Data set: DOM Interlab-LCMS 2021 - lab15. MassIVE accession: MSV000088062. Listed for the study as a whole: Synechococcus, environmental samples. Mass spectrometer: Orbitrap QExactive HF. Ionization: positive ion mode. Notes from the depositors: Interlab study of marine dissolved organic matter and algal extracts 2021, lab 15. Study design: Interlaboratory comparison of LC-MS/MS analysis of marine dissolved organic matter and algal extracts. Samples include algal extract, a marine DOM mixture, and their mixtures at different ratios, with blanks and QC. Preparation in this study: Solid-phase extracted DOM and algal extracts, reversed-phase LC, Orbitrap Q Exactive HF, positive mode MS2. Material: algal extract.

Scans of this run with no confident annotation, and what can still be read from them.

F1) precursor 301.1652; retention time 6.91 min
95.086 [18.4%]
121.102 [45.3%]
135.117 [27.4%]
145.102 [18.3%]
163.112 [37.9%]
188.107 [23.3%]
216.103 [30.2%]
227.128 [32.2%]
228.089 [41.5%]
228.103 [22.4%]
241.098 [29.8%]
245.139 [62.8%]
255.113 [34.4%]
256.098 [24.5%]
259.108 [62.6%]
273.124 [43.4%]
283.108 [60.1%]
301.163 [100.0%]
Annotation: Best ion formula, uncertain: C15H25O6+. Another ion of the same compound would help confirm this.

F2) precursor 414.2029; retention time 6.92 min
185.187 [5.5%]
267.031 [4.8%]
303.331 [10.9%]
352.155 [43.3%] [C21H22NO4+ (CH6N2O lost)]
369.181 [15.6%] [C21H25N2O4+ (CH3NO lost)]
380.148 [8.0%]
397.175 [17.4%]
414.203 [100.0%] [C22H28N3O5+ (precursor)]
Annotation: Best ion formula, uncertain: C22H28N3O5+. Estimated probability 0.57.

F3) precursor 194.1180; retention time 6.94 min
58.066 [4.4%] [C3H8N+]
135.044 [22.9%] [C8H7O2+ (C3H9N lost)]
148.076 [0.5%]
152.107 [0.6%]
165.115 [0.6%]
166.086 [0.7%]
166.123 [1.0%] [C10H16NO+ (CO lost)]
171.014 [1.4%]
176.071 [1.2%]
176.107 [1.3%] [C11H14NO+ (H2O lost)]
176.143 [0.7%]
194.118 [100.0%] [C11H16NO2+ (precursor)]
Annotation: [M]+ of C11H16NO2; a weak lead is (4-carboxyphenyl)methyl-trimethylazanium, C[N+](C)(C)Cc1ccc(C(=O)O)cc1 or something close to it. Estimated probability 0.52.
Structure candidates for C11H16NO2 [M]+, most likely first: (4-carboxyphenyl)methyl-trimethylazanium, C[N+](C)(C)Cc1ccc(C(=O)O)cc1, p=34% | (3-carboxyphenyl)methyl-trimethylazanium, C[N+](C)(C)Cc1cccc(C(=O)O)c1, p=6% | none of these, p=60%

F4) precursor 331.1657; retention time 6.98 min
83.032 [1.4%]
121.928 [1.3%]
138.934 [1.3%]
166.972 [1.6%]
225.170 [1.6%]
271.109 [2.2%] [C15H15N2O3+ (C3H8O lost)]
271.144 [44.1%] [C16H19N2O2+ (C2H4O2 lost)]
299.139 [41.7%] [C17H19N2O3+ (CH4O lost)]
303.170 [10.4%]
303.328 [2.2%]
303.348 [3.4%]
313.082 [2.0%]
313.156 [1.7%]
313.192 [9.6%]
331.166 [100.0%] [C18H23N2O4+ (precursor)]
Annotation: Likely formula C18H22N2O4 ([M+H]+, ion C18H23N2O4+). Estimated probability 0.88.
Structure candidates for C18H22N2O4 [M+H]+, most likely first: CCC1=C(C)C(=O)NC1=Cc1[nH]c(C=O)c(CCC(=O)OC)c1C, p=6% | CCC1=C(C)C(=Cc2[nH]c(C=O)c(CCC(=O)OC)c2C)NC1=O, p=4% | none of these, p=90%

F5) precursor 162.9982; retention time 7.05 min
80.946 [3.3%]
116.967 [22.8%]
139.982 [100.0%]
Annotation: Reads as inorganic or metal-containing ion. Estimated probability 0.80.

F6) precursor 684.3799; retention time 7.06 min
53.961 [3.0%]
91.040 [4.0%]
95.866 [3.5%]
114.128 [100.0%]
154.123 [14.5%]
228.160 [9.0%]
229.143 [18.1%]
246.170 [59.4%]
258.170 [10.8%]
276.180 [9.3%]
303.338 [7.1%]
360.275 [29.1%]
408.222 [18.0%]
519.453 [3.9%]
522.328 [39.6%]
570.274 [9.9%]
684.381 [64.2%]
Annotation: Precursor loses C6H10O5 to 522.328, C12H20O10 to 360.275. Fragments with one fitting formula: 114.128 C7H16N+. No formula scored well. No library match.

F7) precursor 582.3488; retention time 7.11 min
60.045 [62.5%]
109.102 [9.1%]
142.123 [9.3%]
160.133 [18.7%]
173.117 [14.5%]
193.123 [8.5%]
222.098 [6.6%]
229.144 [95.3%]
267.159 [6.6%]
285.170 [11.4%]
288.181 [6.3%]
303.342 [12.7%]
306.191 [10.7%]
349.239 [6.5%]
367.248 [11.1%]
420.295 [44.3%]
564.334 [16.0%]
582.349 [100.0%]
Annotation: Fragments with one fitting formula: 142.123 C8H16NO+, 109.102 C8H13+, 60.045 C2H6NO+. No formula scored well. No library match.

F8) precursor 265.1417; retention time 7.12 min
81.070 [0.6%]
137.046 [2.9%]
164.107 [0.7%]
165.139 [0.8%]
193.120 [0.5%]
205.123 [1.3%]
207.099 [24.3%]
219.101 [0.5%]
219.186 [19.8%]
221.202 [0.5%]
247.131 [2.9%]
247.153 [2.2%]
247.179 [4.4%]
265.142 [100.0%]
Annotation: Best ion formula, uncertain: C13H22NaO4+. Another ion of the same compound would help confirm this.

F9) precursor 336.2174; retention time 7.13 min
136.062 [1.2%]
234.149 [0.7%]
286.180 [0.7%]
290.211 [1.4%] [C18H28NO2+ (CH2O2 lost)]
300.160 [1.2%]
300.196 [4.8%] [C19H26NO2+ (2 H2O lost)]
303.334 [1.0%]
318.171 [2.0%]
318.207 [28.9%] [C19H28NO3+ (H2O lost)]
318.241 [0.8%]
336.217 [100.0%] [C19H30NO4+ (precursor)]
Annotation: Likely formula C19H29NO4 ([M+H]+, ion C19H30NO4+). Estimated probability 0.86.
Structure candidates for C19H29NO4 [M+H]+, most likely first: Cinnabaramide A, CCCCCCC1C(=O)NC2(C(O)C3C=CCCC3)C(=O)OC12C, p=28% | none of these, p=72%

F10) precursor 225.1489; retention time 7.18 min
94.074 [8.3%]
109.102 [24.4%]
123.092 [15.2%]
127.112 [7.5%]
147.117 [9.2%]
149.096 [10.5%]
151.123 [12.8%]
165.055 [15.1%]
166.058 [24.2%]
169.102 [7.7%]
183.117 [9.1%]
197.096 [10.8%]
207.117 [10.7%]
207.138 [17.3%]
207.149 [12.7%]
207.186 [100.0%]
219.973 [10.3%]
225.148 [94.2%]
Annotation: Best ion formula, uncertain: C13H21O3+.

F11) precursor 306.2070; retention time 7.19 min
192.065 [8.2%] [C10H10NO3+]
210.076 [3.9%]
246.113 [1.0%]
248.118 [1.0%]
248.165 [1.9%] [C15H22NO2+ (C3H6O lost)]
249.126 [2.3%]
260.129 [2.6%]
260.201 [2.0%] [C17H26NO+ (CH2O2 lost)]
274.143 [1.4%]
278.139 [2.6%]
283.027 [1.0%]
288.123 [10.5%]
288.160 [1.5%]
288.196 [44.6%] [C18H26NO2+ (H2O lost)]
303.331 [1.6%]
306.206 [100.0%] [C18H28NO3+ (precursor)]
Annotation: Likely formula C18H27NO3 ([M+H]+, ion C18H28NO3+). Estimated probability 0.85.
Structure candidates for C18H27NO3 [M+H]+, most likely first: Preubetain E, CN1C(CCCCCC(=O)O)CC(O)C1Cc1ccccc1, p=10% | CCCCCC(O)C=CCNC(Cc1ccccc1)C(=O)O, p=3% | CC(CCC(=O)O)C1CCC2C3CCC(=O)NC3=CCC12C, p=3% | none of these, p=84%

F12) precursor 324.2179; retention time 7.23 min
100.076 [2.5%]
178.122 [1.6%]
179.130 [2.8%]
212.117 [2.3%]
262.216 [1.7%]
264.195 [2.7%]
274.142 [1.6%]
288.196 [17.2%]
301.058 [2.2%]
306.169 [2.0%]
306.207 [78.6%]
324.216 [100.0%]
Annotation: Tentative formulas, best first: C18H30NO4+ 0.93. If right, neutral C18H29NO4, [M+H]+. Under C18H30NO4+: peaks explained: 306.207 C18H28NO3+, 288.196 C18H26NO2+. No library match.

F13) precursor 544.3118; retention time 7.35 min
85.029 [2.1%]
91.040 [2.5%]
290.211 [20.0%] [C18H28NO2+]
308.222 [3.7%]
382.259 [100.0%] [C21H36NO5+]
544.312 [47.8%] [C27H46NO10+ (precursor)]
Annotation: Best ion formula, uncertain: C27H46NO10+. Estimated probability 0.68.

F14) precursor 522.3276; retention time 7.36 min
55.055 [2.1%]
85.029 [3.3%]
91.040 [2.2%]
109.102 [3.3%]
114.128 [100.0%] [C7H16N+]
154.123 [23.0%] [C9H16NO+]
172.133 [3.1%]
173.118 [2.2%]
228.160 [16.6%] [C12H22NO3+]
229.144 [14.2%] [C12H21O4+]
246.170 [85.5%] [C12H24NO4+]
258.170 [3.9%]
276.181 [3.3%]
303.336 [3.2%]
360.275 [24.6%] [C19H38NO5+]
390.213 [3.0%]
408.223 [20.4%] [C18H34NO9+]
522.328 [64.1%] [C25H48NO10+ (precursor)]
Annotation: Best ion formula, uncertain: C25H48NO10+. Estimated probability 0.58.

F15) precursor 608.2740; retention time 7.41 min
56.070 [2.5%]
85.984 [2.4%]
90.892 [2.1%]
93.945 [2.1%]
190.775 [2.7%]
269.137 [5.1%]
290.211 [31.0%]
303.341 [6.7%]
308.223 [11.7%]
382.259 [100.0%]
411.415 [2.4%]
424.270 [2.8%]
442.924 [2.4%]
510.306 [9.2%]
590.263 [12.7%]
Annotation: Tentative formulas, best first: C27H46NO12S+ 0.14. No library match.

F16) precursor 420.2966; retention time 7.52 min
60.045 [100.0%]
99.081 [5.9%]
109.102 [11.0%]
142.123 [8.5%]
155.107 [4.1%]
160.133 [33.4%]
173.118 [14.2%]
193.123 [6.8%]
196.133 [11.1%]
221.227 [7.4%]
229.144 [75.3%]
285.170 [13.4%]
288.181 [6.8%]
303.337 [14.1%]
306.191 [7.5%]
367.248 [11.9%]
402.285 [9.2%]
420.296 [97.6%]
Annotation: Tentative formulas, best first: C21H42NO7+ 0.74. If right, neutral C21H41NO7, [M+H]+. Under C21H42NO7+: peaks explained: 402.285 C21H40NO6+, 367.248 C21H35O5+, 306.191 C14H28NO6+, 288.181 C14H26NO5+, 229.144 C12H21O4+, 221.227 C16H29+, 196.133 C11H18NO2+, 193.123 C12H17O2+, 173.118 C9H17O3+, 160.133 C8H18NO2+, 155.107 C9H15O2+, 142.123 C8H16NO+, 109.102 C8H13+, 99.081 C6H11O+, 60.045 C2H6NO+. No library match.

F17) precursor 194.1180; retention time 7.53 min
58.066 [4.6%] [C3H8N+]
124.039 [0.8%]
134.060 [0.5%]
135.044 [23.0%] [C8H7O2+ (C3H9N lost)]
138.055 [1.0%] [C7H8NO2+ (C4H8 lost)]
166.086 [0.6%]
166.123 [0.7%]
171.014 [1.1%]
176.071 [0.9%]
176.107 [2.4%] [C11H14NO+ (H2O lost)]
194.118 [100.0%] [C11H16NO2+ (precursor)]
Annotation: [M]+ of C11H16NO2; a weak lead is (4-carboxyphenyl)methyl-trimethylazanium, C[N+](C)(C)Cc1ccc(C(=O)O)cc1 or something close to it. Estimated probability 0.52.
Structure candidates for C11H16NO2 [M]+, most likely first: (4-carboxyphenyl)methyl-trimethylazanium, C[N+](C)(C)Cc1ccc(C(=O)O)cc1, p=34% | (3-carboxyphenyl)methyl-trimethylazanium, C[N+](C)(C)Cc1cccc(C(=O)O)c1, p=6% | none of these, p=60%

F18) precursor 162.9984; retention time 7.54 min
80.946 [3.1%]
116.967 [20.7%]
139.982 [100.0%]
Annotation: Reads as inorganic or metal-containing ion. Estimated probability 0.80.

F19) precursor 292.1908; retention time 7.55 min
63.067 [0.8%]
112.010 [0.7%]
118.065 [1.2%]
166.123 [1.0%]
181.103 [0.8%]
208.169 [1.2%]
222.895 [1.2%]
242.154 [11.4%] [C16H20NO+ (CH6O2 lost)]
246.112 [0.9%]
246.185 [1.1%]
260.164 [4.3%]
274.144 [2.4%]
274.180 [29.9%] [C17H24NO2+ (H2O lost)]
292.190 [100.0%] [C17H26NO3+ (precursor)]
Annotation: Likely formula C17H25NO3 ([M+H]+, ion C17H26NO3+). Estimated probability 0.90.
Structure candidates for C17H25NO3 [M+H]+, most likely first: Lyconnotine, COC(=O)C(C)CC12C3=CCC(O)C1CCCN2CC=C3, p=15% | Annopodine, COC(=O)C1=C2CC3CN4CCCC(C(O)C1)C24CC3C, p=11% | COC(=O)C(c1ccccc1)C1(O)CC(C)N(C)CC1C, p=4% | none of these, p=70%

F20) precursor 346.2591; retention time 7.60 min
60.045 [100.0%] [C2H6NO+]
99.081 [11.9%] [C6H11O+]
122.060 [14.5%] [C7H8NO+]
142.123 [24.1%] [C8H16NO+]
160.133 [26.6%] [C8H18NO2+]
173.117 [24.7%] [C9H17O3+]
189.112 [6.7%] [C9H17O4+]
196.134 [23.5%]
211.133 [30.1%]
214.144 [12.5%] [C11H20NO3+]
232.154 [9.2%] [C11H22NO4+]
293.212 [12.7%] [C18H29O3+ (2 H2O + NH3 lost)]
303.330 [8.3%]
310.238 [8.9%] [C18H32NO3+ (2 H2O lost)]
328.191 [12.4%]
328.227 [9.4%]
328.249 [10.5%] [C18H34NO4+ (H2O lost)]
346.258 [48.4%] [C18H36NO5+ (precursor)]
Annotation: Best ion formula, uncertain: C18H36NO5+. This scan alone may not settle the call. Estimated probability 0.81.

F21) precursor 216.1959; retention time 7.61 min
58.066 [0.7%] [C3H8N+]
69.071 [0.7%] [C5H9+]
86.061 [3.7%] [C4H8NO+]
92.054 [0.7%]
100.076 [1.4%] [C5H10NO+]
104.071 [1.4%] [C4H10NO2+]
118.087 [4.3%] [C5H12NO2+ (C7H14 lost)]
156.175 [5.9%] [C10H22N+ (C2H4O2 lost)]
160.076 [0.7%]
160.084 [0.7%]
160.112 [0.8%]
172.170 [2.2%] [C10H22NO+ (C2H4O lost)]
179.060 [0.7%]
188.107 [2.0%]
192.964 [7.1%]
198.149 [0.7%]
198.185 [6.4%] [C12H24NO+ (H2O lost)]
216.196 [100.0%] [C12H26NO2+ (precursor)]
Annotation: The ion is C12H26NO2+. Estimated probability 0.93.
Structure candidates for C12H25NO2 [M+H]+, most likely first: butoctamide, CCCCC(CC)CNC(=O)CC(C)O, p=7% | CC(=O)NCCCCCCCCCCO (in silico), p=4% | CCCCCC(O)CCCCNC(C)=O (in silico), p=3% | none of these, p=86%

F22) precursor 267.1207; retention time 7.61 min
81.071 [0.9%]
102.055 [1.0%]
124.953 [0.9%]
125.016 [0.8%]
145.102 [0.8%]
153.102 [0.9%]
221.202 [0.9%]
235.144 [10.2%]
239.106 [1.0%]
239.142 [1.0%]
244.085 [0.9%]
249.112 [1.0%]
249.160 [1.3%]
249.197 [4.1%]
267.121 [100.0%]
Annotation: Fragments with one fitting formula: 102.055 C4H8NO2+, 81.071 C6H9+. No formula scored well. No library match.

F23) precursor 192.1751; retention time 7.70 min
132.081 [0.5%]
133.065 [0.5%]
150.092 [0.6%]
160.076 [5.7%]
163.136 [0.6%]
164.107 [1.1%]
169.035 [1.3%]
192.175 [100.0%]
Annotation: No formula scored well. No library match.

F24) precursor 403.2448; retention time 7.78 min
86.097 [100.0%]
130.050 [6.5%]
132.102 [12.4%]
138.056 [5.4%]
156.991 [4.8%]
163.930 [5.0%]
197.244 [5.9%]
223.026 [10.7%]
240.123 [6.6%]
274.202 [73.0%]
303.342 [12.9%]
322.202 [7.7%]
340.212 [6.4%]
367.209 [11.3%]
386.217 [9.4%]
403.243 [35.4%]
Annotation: Tentative formulas, best first: C19H35N2O7+ 0.78. If right, neutral C19H34N2O7, [M+H]+. Under C19H35N2O7+: peaks explained: 340.212 C18H30NO5+, 322.202 C18H28NO4+, 274.202 C14H28NO4+, 240.123 C12H18NO4+, 138.056 C7H8NO2+, 132.102 C6H14NO2+, 130.050 C5H8NO3+, 86.097 C5H12N+. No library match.

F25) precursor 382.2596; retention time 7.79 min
85.008 [0.5%]
116.874 [0.6%]
116.878 [0.5%]
133.820 [0.6%]
141.931 [0.6%]
149.949 [0.5%]
166.050 [0.7%]
208.030 [0.6%]
246.112 [0.6%]
262.216 [0.8%]
272.201 [0.7%]
290.211 [23.5%] [C18H28NO2+ (C3H8O3 lost)]
303.340 [1.5%]
308.222 [16.6%] [C18H30NO3+ (C3H6O2 lost)]
359.027 [2.3%]
364.212 [1.3%]
364.248 [7.8%] [C21H34NO4+ (H2O lost)]
382.259 [100.0%] [C21H36NO5+ (precursor)]
Annotation: Likely formula C21H35NO5 ([M+H]+, ion C21H36NO5+). Estimated probability 0.76.
